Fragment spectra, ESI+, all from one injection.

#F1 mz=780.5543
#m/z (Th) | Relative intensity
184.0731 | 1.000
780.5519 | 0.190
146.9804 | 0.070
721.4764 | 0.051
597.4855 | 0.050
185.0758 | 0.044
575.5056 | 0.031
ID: Ion formula probably C42H80NNaO8P+. Likely class: Glycerophospholipids. Eluted at 9.0 min.

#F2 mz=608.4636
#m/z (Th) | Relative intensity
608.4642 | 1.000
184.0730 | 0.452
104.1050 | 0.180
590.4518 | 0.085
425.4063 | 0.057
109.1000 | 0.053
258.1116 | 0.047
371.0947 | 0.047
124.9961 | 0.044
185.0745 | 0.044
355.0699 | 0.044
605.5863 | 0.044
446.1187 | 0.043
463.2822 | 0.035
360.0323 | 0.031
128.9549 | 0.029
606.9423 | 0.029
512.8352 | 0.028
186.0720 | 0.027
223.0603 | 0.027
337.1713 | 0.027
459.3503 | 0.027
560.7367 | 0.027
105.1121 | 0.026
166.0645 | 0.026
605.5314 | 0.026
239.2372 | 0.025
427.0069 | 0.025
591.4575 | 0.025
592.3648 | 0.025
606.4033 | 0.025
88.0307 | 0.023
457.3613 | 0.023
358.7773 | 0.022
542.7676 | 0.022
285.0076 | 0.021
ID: Neutral losses: H2O to 590.4518. A weak lead: LPC 24:0, C32H66NO7P, [M+H]+. Eluted at 9.3 min.

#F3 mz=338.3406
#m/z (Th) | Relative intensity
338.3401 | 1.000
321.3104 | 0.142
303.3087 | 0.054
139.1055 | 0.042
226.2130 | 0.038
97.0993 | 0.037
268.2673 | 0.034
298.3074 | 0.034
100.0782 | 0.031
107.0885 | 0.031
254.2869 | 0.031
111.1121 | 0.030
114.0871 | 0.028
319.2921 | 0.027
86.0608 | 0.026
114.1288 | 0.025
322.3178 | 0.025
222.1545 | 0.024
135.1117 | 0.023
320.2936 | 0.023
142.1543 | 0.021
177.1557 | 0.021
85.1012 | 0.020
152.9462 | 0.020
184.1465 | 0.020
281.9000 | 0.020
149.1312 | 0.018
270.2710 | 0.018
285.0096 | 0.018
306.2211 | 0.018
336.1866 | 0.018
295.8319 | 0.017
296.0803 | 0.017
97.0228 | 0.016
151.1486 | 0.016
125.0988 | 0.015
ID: Ion formula probably C22H44NO+. Eluted at 9.4 min.

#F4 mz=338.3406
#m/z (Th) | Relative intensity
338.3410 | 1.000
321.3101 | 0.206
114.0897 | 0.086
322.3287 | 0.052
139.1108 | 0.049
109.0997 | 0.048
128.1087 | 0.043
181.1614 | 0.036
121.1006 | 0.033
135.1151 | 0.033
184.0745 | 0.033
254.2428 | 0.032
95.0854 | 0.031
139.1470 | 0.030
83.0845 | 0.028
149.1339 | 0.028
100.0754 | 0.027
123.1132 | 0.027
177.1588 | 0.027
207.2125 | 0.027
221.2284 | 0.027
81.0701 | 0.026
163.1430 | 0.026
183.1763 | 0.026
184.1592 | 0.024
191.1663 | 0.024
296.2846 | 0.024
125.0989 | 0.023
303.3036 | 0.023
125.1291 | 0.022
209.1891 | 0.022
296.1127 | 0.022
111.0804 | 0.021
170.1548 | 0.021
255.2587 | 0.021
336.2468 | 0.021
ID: Neutral losses: H2O + NH3 to 303.3036. Composition C22H44NO+; not identified further. Eluted at 9.4 min.

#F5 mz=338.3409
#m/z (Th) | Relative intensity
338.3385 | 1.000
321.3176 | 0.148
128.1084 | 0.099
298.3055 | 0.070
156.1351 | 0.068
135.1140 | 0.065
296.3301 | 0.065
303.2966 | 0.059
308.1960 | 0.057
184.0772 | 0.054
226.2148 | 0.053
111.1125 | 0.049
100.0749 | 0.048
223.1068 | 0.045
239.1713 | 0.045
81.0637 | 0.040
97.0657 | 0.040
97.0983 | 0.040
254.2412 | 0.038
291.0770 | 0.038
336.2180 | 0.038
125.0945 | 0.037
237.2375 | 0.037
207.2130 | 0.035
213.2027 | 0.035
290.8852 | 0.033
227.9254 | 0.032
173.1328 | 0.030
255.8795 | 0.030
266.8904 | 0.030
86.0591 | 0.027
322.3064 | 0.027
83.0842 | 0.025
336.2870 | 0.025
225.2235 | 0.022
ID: Neutral losses: C2H2O to 296.3301. Fragments with one fitting formula: 97.0657 C6H9O+, 86.0591 C4H8NO+, 83.0842 C6H11+. Eluted at 9.4 min.

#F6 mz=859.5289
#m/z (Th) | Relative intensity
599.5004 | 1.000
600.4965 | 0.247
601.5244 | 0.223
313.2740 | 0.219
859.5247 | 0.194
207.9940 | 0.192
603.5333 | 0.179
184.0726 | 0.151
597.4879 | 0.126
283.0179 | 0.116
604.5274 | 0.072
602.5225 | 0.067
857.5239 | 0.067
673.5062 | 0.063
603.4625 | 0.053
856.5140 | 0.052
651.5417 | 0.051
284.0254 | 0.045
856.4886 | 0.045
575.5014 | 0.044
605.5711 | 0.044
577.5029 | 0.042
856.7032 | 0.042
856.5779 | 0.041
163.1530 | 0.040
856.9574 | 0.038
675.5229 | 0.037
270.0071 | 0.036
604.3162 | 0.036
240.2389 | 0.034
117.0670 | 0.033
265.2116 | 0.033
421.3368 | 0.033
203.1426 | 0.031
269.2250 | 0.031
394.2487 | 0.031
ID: Likely formula C45H79O13P ([M+H]+, ion C45H80O13P+). Likely class: Glycerophospholipids. Eluted at 9.5 min.

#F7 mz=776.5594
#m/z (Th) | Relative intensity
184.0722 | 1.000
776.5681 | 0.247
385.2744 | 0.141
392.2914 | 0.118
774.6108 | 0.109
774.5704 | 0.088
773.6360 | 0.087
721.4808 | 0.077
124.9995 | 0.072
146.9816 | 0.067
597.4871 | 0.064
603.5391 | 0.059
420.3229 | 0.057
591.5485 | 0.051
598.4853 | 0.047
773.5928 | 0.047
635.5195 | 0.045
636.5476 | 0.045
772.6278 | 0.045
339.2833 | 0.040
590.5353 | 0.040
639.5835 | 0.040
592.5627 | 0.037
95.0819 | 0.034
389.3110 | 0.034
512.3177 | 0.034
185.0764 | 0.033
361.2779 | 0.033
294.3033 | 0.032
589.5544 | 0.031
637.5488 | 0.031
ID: Likely the lipid PE O-40:7 (C45H78NO7P, [M+H]+). Eluted at 9.5 min.

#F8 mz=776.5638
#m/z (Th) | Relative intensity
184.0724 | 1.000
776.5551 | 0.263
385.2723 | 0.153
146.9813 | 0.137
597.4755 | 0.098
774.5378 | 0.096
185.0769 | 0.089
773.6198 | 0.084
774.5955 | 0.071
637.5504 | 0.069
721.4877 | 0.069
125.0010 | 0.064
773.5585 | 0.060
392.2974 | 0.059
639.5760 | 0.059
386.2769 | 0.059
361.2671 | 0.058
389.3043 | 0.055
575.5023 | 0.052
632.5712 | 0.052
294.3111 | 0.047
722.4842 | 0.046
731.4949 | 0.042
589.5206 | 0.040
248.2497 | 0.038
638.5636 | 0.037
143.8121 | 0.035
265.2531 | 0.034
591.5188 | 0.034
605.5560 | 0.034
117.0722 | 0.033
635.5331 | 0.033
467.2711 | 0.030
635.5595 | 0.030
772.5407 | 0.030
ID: A weak lead: PE O-40:7, C45H78NO7P, [M+H]+. This scan alone may not settle the call. Eluted at 9.5 min.

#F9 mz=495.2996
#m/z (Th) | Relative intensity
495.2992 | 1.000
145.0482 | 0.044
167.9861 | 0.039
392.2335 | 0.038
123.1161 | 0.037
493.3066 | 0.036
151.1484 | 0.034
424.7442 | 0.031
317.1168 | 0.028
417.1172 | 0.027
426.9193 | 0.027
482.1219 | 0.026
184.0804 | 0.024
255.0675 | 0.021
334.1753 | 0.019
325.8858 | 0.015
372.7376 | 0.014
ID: Ion formula probably C29H45NaO3P+. This ion alone may not settle the call. Eluted at 9.6 min.

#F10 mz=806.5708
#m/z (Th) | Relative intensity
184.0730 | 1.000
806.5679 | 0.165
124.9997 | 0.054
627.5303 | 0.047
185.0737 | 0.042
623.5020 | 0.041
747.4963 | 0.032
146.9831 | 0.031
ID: Likely formula C46H80NO8P ([M+H]+, ion C46H81NO8P+). Likely class: Glycerophospholipids. This scan alone may not settle the call. Eluted at 9.7 min.

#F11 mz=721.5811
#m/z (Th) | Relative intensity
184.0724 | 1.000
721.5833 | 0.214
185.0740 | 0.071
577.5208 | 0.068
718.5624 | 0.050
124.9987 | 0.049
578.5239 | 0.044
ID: Likely formula C39H81N2O7P ([M+H]+, ion C39H82N2O7P+). Eluted at 9.7 min.

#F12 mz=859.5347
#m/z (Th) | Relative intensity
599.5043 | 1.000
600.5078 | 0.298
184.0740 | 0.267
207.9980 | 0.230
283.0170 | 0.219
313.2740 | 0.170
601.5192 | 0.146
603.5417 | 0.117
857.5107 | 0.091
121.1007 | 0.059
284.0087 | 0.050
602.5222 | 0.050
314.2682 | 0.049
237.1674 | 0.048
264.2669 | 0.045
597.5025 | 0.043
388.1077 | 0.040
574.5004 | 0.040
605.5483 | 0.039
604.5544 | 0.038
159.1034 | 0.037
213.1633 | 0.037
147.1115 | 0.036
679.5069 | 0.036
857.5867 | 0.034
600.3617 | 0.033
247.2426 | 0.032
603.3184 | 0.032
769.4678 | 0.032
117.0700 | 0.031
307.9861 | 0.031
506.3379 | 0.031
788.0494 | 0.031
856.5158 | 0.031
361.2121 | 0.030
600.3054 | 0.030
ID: Likely formula C45H79O13P ([M+H]+, ion C45H80O13P+). Likely class: Glycerophospholipids. Eluted at 10.0 min.

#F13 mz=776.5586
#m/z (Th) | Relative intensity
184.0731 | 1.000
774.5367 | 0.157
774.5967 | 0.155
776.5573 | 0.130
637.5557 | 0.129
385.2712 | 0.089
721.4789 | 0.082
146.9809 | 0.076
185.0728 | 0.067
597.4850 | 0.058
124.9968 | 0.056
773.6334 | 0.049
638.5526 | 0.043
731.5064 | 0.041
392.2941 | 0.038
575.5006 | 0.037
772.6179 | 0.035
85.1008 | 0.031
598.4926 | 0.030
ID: Likely formula C45H78NO7P ([M+H]+, ion C45H79NO7P+). Likely class: Glycerophospholipids. This scan alone may not settle the call. Eluted at 10.0 min.

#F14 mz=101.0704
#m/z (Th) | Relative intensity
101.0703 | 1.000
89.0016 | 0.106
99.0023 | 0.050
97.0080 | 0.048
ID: Ion formula probably C4H9N2O+. This scan alone may not settle the call. Eluted at 10.1 min.

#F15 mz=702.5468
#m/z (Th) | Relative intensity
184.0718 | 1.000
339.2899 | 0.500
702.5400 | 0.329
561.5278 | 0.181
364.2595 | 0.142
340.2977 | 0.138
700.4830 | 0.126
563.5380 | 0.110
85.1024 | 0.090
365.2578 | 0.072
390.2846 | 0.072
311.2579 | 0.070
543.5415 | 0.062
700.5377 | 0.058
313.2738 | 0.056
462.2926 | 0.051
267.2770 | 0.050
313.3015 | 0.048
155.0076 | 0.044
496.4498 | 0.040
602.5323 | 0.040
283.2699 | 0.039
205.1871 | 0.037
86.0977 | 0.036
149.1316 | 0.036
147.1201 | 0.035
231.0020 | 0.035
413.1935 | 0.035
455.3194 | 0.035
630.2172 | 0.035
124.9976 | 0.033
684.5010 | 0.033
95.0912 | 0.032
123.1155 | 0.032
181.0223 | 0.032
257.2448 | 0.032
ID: Neutral losses: C2H8NO4P to 561.5278. Ion formula probably C39H77NO7P+. Likely class: Glycerophospholipids. This scan alone may not settle the call. Eluted at 10.2 min.

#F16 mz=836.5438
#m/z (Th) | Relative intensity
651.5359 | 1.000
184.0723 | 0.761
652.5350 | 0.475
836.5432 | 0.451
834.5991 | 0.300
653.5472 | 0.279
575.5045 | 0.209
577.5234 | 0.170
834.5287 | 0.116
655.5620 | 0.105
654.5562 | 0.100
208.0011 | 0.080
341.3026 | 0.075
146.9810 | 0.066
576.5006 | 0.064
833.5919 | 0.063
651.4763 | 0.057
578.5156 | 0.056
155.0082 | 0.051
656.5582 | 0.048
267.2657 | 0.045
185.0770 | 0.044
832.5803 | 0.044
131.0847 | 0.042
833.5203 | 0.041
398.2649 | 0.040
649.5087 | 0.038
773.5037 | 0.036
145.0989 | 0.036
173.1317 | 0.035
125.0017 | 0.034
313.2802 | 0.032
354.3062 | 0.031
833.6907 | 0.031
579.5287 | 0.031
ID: Composition C46H79NO10P+; not identified further. Eluted at 10.2 min.

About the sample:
Source: Mus musculus
Instrument: maXis
Health: autism spectrum disorder model
Title: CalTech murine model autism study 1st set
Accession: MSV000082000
